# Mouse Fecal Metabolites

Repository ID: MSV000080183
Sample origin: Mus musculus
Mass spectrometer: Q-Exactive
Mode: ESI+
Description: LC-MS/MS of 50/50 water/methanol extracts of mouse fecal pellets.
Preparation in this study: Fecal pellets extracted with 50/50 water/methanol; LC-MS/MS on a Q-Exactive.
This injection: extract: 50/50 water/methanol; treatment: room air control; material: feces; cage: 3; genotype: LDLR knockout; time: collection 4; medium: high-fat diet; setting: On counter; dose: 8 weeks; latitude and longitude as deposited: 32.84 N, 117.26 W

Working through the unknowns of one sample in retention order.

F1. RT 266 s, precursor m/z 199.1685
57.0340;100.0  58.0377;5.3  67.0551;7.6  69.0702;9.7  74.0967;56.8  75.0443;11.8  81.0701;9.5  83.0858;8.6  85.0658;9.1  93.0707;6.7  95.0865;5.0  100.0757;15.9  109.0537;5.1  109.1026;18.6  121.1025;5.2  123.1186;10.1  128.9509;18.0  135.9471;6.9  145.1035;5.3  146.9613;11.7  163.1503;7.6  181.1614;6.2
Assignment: Ion C12H23O2+, likely [M+H]+ of C12H22O2; structure open.

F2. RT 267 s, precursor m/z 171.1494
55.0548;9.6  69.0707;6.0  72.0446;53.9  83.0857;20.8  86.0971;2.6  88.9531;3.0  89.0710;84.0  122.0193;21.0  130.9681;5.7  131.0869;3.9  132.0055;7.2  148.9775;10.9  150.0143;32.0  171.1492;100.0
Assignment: Tentatively 3-Cyclohexyl-1,1-dimethylurea, CN(C)C(=O)NC1CCCCC1 (C9H18N2O, [M+H]+). Class: Organic carbonic acids and derivatives.
Candidates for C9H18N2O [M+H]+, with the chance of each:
- 63% 3-Cyclohexyl-1,1-dimethylurea, CN(C)C(=O)NC1CCCCC1
- 37% not listed
Assigned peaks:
- 171.1492 precursor
- 89.0710 C3H9N2O+ (C6H10 lost)
- 83.0857 C6H11+ (C3H8N2O lost)
- 72.0446 C3H6NO+ (C6H13N lost)
- 69.0707 C5H9+
- 55.0548 C4H7+

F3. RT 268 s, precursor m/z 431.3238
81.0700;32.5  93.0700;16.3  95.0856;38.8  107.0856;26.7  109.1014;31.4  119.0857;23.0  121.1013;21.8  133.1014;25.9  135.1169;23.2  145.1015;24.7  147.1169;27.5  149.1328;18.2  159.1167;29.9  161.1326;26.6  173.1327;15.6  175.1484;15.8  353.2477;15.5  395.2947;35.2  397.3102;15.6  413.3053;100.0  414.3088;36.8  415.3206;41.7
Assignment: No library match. Formula: undetermined. Small ions: 173.1327 C13H17+, 161.1326 C12H17+, 159.1167 C12H15+, 149.1328 C11H17+, 147.1169 C11H15+, 145.1015 C11H13+, 135.1169 C10H15+, 133.1014 C10H13+, 121.1013 C9H13+, 119.0857 C9H11+, 109.1014 C8H13+, 107.0856 C8H11+, 95.0856 C7H11+, 93.0700 C7H9+, 81.0700 C6H9+.

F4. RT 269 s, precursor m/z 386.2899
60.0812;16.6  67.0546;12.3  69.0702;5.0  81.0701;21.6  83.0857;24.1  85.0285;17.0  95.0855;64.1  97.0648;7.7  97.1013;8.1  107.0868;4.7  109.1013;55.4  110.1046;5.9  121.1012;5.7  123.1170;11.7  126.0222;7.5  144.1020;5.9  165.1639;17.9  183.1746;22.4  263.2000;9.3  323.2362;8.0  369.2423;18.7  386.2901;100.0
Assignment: Ion C21H40NO5+, likely [M+H]+ of C21H39NO5; structure open.
Assigned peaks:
- 386.2901 precursor
- 183.1746 C12H23O+
- 165.1639 C12H21+
- 144.1020 C7H14NO2+
- 123.1170 C9H15+
- 121.1012 C9H13+
- 109.1013 C8H13+
- 97.1013 C7H13+
- 97.0648 C6H9O+
- 95.0855 C7H11+
- 85.0285 C4H5O2+
- 83.0857 C6H11+
- 81.0701 C6H9+
- 69.0702 C5H9+
- 67.0546 C5H7+
- 60.0812 C3H10N+

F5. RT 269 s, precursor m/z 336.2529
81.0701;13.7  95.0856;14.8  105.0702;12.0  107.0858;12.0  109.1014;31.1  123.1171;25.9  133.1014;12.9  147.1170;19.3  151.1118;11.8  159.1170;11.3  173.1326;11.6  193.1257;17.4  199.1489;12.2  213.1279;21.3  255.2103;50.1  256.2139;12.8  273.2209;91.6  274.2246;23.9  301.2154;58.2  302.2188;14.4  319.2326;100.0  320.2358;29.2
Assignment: Ion C20H34NO3+, likely [M+NH4]+ of C20H30O3; structure open. Class: Prenol lipids.
Candidates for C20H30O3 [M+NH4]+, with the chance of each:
- 45% Isosteviol, CC12CCC3C(CCC4C(C)(C(=O)O)CCCC34C)(CC1=O)C2
- 5% CC(C)C1=CC2(O)CCC3C(C)(C)CCCC34C(=O)OC24CC1
- 50% not listed
Assigned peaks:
- 301.2154 C20H29O2+ (H2O + NH3 lost)
- 273.2209 C19H29O+ (CH5NO2 lost)
- 255.2103 C19H27+ (CH7NO3 lost)
- 173.1326 C13H17+
- 159.1170 C12H15+
- 151.1118 C10H15O+
- 147.1170 C11H15+
- 133.1014 C10H13+
- 123.1171 C9H15+
- 109.1014 C8H13+
- 107.0858 C8H11+
- 105.0702 C8H9+
- 95.0856 C7H11+
- 81.0701 C6H9+

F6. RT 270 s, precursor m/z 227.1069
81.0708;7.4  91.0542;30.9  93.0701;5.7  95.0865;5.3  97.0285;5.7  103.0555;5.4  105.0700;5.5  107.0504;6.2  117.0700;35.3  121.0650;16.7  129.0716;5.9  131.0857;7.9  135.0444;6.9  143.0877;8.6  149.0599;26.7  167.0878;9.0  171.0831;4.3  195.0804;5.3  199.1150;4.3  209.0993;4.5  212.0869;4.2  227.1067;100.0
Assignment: Tentatively Pinosylvin methyl ether, COc1cc(O)cc(C=Cc2ccccc2)c1 (C15H14O2, [M+H]+).
Candidates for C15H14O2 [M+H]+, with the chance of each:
- 63% Pinosylvin methyl ether, COc1cc(O)cc(C=Cc2ccccc2)c1
- 4% C=C1C(OC)=CC(=O)C1C=Cc1ccccc1
- 3% 5-methoxy-2-[(E)-2-phenylethenyl]phenol, COc1ccc(C=Cc2ccccc2)c(O)c1
- 30% not listed
Assigned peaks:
- 227.1067 precursor
- 195.0804 C14H11O+ (CH4O lost)
- 149.0599 C9H9O2+ (C6H6 lost)
- 135.0444 C8H7O2+ (C7H8 lost)
- 131.0857 C10H11+ (C5H4O2 lost)
- 121.0650 C8H9O+
- 117.0700 C9H9+
- 105.0700 C8H9+
- 97.0285 C5H5O2+
- 95.0865 C7H11+
- 93.0701 C7H9+
- 91.0542 C7H7+
- 81.0708 C6H9+

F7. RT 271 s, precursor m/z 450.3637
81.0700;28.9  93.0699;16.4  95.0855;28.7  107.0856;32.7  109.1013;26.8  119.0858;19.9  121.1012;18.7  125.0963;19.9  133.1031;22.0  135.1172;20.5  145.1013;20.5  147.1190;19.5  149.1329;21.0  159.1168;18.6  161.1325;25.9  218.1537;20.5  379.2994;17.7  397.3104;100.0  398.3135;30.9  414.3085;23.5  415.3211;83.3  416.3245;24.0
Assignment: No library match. Formula: undetermined. Small ions: 161.1325 C12H17+, 159.1168 C12H15+, 149.1329 C11H17+, 145.1013 C11H13+, 135.1172 C10H15+, 121.1012 C9H13+, 119.0858 C9H11+, 109.1013 C8H13+, 107.0856 C8H11+, 95.0855 C7H11+, 93.0699 C7H9+, 81.0700 C6H9+.

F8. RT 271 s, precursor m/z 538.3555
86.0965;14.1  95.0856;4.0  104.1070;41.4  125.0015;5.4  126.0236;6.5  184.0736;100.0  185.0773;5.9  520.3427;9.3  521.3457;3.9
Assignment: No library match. Formula: undetermined. Small ions: 104.1070 C5H14NO+, 86.0965 C5H12N+. Often a marker: 104.1070 (choline); isomers are possible.

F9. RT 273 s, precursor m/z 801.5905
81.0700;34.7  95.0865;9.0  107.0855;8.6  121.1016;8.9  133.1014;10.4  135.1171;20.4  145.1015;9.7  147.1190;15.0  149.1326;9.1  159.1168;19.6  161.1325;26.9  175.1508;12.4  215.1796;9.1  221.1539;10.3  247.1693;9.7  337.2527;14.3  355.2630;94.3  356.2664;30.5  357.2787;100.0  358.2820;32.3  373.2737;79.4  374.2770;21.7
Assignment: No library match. Formula: undetermined. Small ions: 161.1325 C12H17+, 159.1168 C12H15+, 149.1326 C11H17+, 145.1015 C11H13+, 135.1171 C10H15+, 133.1014 C10H13+, 121.1016 C9H13+, 107.0855 C8H11+, 95.0865 C7H11+, 81.0700 C6H9+.

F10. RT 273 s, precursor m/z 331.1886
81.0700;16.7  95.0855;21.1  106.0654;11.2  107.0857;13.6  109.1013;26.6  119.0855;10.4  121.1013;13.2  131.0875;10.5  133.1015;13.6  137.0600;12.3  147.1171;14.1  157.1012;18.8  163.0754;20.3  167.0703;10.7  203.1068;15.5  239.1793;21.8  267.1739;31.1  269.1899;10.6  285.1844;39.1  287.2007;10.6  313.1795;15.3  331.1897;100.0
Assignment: Ion C20H27O4+, likely [M+H]+ of C20H26O4; structure open.
Assigned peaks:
- 331.1897 precursor
- 313.1795 C20H25O3+ (H2O lost)
- 287.2007 C19H27O2+ (CO2 lost)
- 285.1844 C19H25O2+ (CH2O2 lost)
- 269.1899 C19H25O+ (CH2O3 lost)
- 267.1739 C19H23O+ (CH2O2 + H2O lost)
- 239.1793 C18H23+ (C2H4O4 lost)
- 203.1068 C13H15O2+
- 167.0703 C9H11O3+
- 163.0754 C10H11O2+
- 157.1012 C12H13+
- 147.1171 C11H15+
- 137.0600 C8H9O2+
- 133.1015 C10H13+
- 121.1013 C9H13+
- 119.0855 C9H11+
- 109.1013 C8H13+
- 107.0857 C8H11+
- 95.0855 C7H11+
- 81.0700 C6H9+

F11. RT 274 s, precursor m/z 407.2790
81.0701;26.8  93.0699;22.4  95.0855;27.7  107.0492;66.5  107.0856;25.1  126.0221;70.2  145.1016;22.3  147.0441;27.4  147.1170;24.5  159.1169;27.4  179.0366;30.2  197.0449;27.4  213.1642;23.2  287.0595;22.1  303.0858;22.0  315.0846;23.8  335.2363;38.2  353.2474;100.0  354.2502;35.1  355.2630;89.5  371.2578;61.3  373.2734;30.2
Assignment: Ion C24H39O5+, likely [M+H]+ of C24H38O5; structure open. Class: Steroids and steroid derivatives.
Assigned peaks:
- 371.2578 C24H35O3+ (2 H2O lost)
- 353.2474 C24H33O2+ (3 H2O lost)
- 335.2363 C24H31O+ (H8O4 lost)
- 213.1642 C16H21+
- 197.0449 C9H9O5+
- 159.1169 C12H15+
- 147.1170 C11H15+
- 147.0441 C9H7O2+
- 145.1016 C11H13+
- 107.0856 C8H11+
- 107.0492 C7H7O+
- 95.0855 C7H11+
- 93.0699 C7H9+
- 81.0701 C6H9+

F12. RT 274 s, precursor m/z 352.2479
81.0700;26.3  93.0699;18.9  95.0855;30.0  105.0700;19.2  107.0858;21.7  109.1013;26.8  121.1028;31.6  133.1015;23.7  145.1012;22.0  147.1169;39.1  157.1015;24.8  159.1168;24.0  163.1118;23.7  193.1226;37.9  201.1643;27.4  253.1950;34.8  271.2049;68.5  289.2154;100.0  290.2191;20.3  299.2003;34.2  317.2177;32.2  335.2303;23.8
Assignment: Tentative composition C20H34NO4+.
Assigned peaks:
- 299.2003 C20H27O2+ (2 H2O + NH3 lost)
- 289.2154 C19H29O2+ (CH5NO2 lost)
- 271.2049 C19H27O+ (CH7NO3 lost)
- 253.1950 C19H25+ (CH9NO4 lost)
- 201.1643 C15H21+
- 193.1226 C12H17O2+
- 163.1118 C11H15O+
- 159.1168 C12H15+
- 157.1015 C12H13+
- 147.1169 C11H15+
- 145.1012 C11H13+
- 133.1015 C10H13+
- 109.1013 C8H13+
- 107.0858 C8H11+
- 105.0700 C8H9+
- 95.0855 C7H11+
- 93.0699 C7H9+
- 81.0700 C6H9+

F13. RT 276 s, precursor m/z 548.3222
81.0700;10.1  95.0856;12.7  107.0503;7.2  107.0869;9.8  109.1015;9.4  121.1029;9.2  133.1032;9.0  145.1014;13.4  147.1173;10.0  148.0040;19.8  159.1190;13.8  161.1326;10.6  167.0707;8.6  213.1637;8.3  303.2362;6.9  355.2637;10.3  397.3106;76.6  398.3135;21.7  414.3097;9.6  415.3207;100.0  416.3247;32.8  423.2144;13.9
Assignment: Ion C27H50NO8S+, likely [M+NH4]+ of C27H46O8S; structure open.

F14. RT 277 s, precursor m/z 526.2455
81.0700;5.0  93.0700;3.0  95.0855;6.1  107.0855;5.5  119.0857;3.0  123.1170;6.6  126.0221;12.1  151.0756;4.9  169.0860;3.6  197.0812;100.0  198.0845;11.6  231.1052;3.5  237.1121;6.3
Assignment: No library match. Formula: undetermined. Small ions: 123.1170 C9H15+, 107.0855 C8H11+, 95.0855 C7H11+, 81.0700 C6H9+.

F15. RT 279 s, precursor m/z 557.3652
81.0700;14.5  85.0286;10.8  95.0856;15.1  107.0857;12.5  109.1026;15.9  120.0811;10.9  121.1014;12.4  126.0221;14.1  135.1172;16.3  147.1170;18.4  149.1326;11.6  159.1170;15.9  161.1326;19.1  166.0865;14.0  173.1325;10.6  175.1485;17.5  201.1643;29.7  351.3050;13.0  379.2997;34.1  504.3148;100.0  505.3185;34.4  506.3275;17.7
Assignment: Ion C29H53N2O6S+, likely [M+NH4]+ of C29H49NO6S; structure open. Class: Steroids and steroid derivatives.
Assigned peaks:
- 504.3148 C29H46NO4S+ (2 H2O + NH3 lost)
- 351.3050 C26H39+
- 201.1643 C15H21+
- 175.1485 C13H19+
- 173.1325 C13H17+
- 166.0865 C9H12NO2+
- 161.1326 C12H17+
- 159.1170 C12H15+
- 149.1326 C11H17+
- 147.1170 C11H15+
- 135.1172 C10H15+
- 126.0221 C2H8NO3S+
- 121.1014 C9H13+
- 120.0811 C8H10N+
- 107.0857 C8H11+
- 95.0856 C7H11+
- 85.0286 C4H5O2+
- 81.0700 C6H9+

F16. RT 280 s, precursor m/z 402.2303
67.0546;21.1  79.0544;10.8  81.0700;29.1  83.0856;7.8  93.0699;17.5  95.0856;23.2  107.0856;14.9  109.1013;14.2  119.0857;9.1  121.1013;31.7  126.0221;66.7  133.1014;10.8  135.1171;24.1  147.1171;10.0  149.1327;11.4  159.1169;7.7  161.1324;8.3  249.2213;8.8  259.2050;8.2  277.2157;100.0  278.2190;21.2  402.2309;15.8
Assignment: Tentatively the lipid FA 18:3;O amide of taurine (C20H35NO5S, [M+H]+).
Assigned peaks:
- 402.2309 precursor
- 277.2157 C18H29O2+
- 259.2050 C18H27O+
- 249.2213 C17H29O+
- 161.1324 C12H17+
- 159.1169 C12H15+
- 149.1327 C11H17+
- 147.1171 C11H15+
- 135.1171 C10H15+
- 133.1014 C10H13+
- 126.0221 C2H8NO3S+
- 121.1013 C9H13+
- 119.0857 C9H11+
- 109.1013 C8H13+
- 107.0856 C8H11+
- 95.0856 C7H11+
- 93.0699 C7H9+
- 83.0856 C6H11+
- 81.0700 C6H9+
- 79.0544 C6H7+
- 67.0546 C5H7+

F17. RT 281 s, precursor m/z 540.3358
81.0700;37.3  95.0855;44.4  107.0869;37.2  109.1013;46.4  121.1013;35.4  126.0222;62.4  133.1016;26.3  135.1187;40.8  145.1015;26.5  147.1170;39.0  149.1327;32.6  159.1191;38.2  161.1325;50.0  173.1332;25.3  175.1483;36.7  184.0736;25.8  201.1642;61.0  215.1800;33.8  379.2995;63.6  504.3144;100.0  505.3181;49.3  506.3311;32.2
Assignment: The ion is C29H50NO6S+. Class: Steroids and steroid derivatives. This scan alone may not settle the call.
Assigned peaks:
- 504.3144 C29H46NO4S+ (2 H2O lost)
- 379.2995 C27H39O+
- 215.1800 C16H23+
- 201.1642 C15H21+
- 184.0736 C9H12O4+•
- 175.1483 C13H19+
- 173.1332 C13H17+
- 161.1325 C12H17+
- 149.1327 C11H17+
- 147.1170 C11H15+
- 145.1015 C11H13+
- 133.1016 C10H13+
- 126.0222 C2H8NO3S+
- 121.1013 C9H13+
- 109.1013 C8H13+
- 95.0855 C7H11+
- 81.0700 C6H9+

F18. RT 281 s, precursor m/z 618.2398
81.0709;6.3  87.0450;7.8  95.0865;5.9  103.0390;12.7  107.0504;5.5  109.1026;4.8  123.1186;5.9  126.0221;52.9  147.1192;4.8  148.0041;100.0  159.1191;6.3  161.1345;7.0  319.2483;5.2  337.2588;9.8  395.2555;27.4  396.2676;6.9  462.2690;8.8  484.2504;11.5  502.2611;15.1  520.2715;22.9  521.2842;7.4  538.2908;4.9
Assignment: [M+Na]+ of C26H45NO10S2; a weak lead is CC(CCC(=O)NCCS(=O)(=O)O)C1CCC2C3C(OS(=O)(=O)O)C(O)C4CC(O)CCC4(C)C3CCC12C or something close to it. Class: Steroids and steroid derivatives.
Candidates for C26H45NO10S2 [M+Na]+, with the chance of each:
- 10% CC(CCC(=O)NCCS(=O)(=O)O)C1CCC2C3C(OS(=O)(=O)O)C(O)C4CC(O)CCC4(C)C3CCC12C
- 90% not listed
Assigned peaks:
- 520.2715 C26H43NNaO6S+ (H2O4S lost)
- 337.2588 C17H37O6+
- 148.0041 C2H7NNaO3S+
- 147.1192 C8H19S+
- 126.0221 C2H8NO3S+
- 103.0390 C4H7O3+
- 95.0865 C7H11+
- 87.0450 C4H7O2+
- 81.0709 C6H9+

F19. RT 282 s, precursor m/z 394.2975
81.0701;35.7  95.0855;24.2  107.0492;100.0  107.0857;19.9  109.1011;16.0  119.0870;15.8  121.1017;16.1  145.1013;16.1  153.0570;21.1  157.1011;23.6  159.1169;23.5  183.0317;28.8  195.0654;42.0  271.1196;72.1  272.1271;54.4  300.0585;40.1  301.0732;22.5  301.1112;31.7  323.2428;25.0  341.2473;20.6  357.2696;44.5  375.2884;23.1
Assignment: Tentative composition C23H40NO4+. This scan alone may not settle the call.

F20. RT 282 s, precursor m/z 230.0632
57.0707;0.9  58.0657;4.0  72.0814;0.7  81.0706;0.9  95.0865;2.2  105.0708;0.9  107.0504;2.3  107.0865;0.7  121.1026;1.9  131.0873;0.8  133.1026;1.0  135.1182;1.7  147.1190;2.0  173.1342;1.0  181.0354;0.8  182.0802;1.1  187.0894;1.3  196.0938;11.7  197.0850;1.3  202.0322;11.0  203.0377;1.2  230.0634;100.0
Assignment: Tentative composition C13H12NOS+. This scan alone may not settle the call.

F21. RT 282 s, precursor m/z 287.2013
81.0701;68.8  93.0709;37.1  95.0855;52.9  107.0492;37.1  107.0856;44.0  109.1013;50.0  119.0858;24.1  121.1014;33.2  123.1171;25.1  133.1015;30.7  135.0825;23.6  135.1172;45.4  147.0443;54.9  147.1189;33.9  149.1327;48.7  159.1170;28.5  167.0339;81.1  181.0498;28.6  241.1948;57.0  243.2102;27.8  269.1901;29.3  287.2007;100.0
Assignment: The ion is C19H27O2+.
Assigned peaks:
- 287.2007 precursor
- 269.1901 C19H25O+ (H2O lost)
- 243.2102 C18H27+ (CO2 lost)
- 241.1948 C18H25+ (CH2O2 lost)
- 159.1170 C12H15+
- 149.1327 C11H17+
- 147.0443 C9H7O2+
- 135.1172 C10H15+
- 133.1015 C10H13+
- 123.1171 C9H15+
- 121.1014 C9H13+
- 119.0858 C9H11+
- 109.1013 C8H13+
- 107.0856 C8H11+
- 107.0492 C7H7O+
- 95.0855 C7H11+
- 93.0709 C7H9+
- 81.0701 C6H9+

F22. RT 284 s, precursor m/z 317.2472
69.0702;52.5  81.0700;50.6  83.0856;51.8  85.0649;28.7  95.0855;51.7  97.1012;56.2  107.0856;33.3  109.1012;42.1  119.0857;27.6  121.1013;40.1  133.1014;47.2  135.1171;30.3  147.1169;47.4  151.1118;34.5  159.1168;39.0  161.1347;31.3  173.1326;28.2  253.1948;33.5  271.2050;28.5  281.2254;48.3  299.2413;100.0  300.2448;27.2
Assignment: The ion is C21H33O2+.
Candidates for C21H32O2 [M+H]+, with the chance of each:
- 19% 5beta-pregnan-3,20-dione, CC(=O)C1CCC2C3CCC4CC(=O)CCC4(C)C3CCC12C
- 3% Cyclopregnol, CC(=O)C1CCC2C3CC(O)C45CC4CCC5(C)C3CCC12C
- 78% not listed
Assigned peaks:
- 281.2254 C21H29+ (2 H2O lost)
- 271.2050 C19H27O+ (C2H6O lost)
- 253.1948 C19H25+ (C2H8O2 lost)
- 173.1326 C13H17+
- 159.1168 C12H15+
- 151.1118 C10H15O+
- 147.1169 C11H15+
- 135.1171 C10H15+
- 133.1014 C10H13+
- 121.1013 C9H13+
- 119.0857 C9H11+
- 109.1012 C8H13+
- 107.0856 C8H11+
- 97.1012 C7H13+
- 95.0855 C7H11+
- 85.0649 C5H9O+
- 83.0856 C6H11+
- 81.0700 C6H9+
- 69.0702 C5H9+
